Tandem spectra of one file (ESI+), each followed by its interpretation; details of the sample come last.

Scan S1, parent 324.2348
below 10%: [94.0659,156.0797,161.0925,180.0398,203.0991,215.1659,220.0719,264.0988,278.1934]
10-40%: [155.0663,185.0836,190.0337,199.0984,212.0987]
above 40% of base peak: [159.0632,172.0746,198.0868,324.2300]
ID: Ion formula probably C22H30NO+. This scan alone may not settle the call. Elutes at 303 s.

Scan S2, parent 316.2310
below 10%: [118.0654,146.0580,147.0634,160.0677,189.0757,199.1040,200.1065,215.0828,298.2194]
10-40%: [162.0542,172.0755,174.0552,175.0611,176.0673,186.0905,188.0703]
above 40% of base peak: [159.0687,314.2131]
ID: Ion formula probably C20H30NO2+. Elutes at 305 s.
Peaks:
162.0542 C9H8NO2+
172.0755 C11H10NO+
174.0552 C10H8NO2+
186.0905 C12H12NO+
188.0703 C11H10NO2+
298.2194 C20H28NO+

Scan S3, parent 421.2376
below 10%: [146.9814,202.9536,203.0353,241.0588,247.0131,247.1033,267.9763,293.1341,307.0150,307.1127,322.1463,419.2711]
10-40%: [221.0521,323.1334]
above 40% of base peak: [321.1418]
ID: [M+Na]+ of C18H39O7P; a weak lead is Tri(butoxyethyl)phosphate, CCCCOCCOP(=O)(OCCOCCCC)OCCOCCCC or something close to it. Elutes at 308 s.
Possible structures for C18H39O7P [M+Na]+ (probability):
0.35 Tri(butoxyethyl)phosphate, CCCCOCCOP(=O)(OCCOCCCC)OCCOCCCC
0.65 none of these
Peaks:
146.9814 C2H5NaO4P+
321.1418 C12H27NaO6P+

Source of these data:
Sample origin: Pseudomonas aeruginosa
MS platform: microTOF LC
Preparation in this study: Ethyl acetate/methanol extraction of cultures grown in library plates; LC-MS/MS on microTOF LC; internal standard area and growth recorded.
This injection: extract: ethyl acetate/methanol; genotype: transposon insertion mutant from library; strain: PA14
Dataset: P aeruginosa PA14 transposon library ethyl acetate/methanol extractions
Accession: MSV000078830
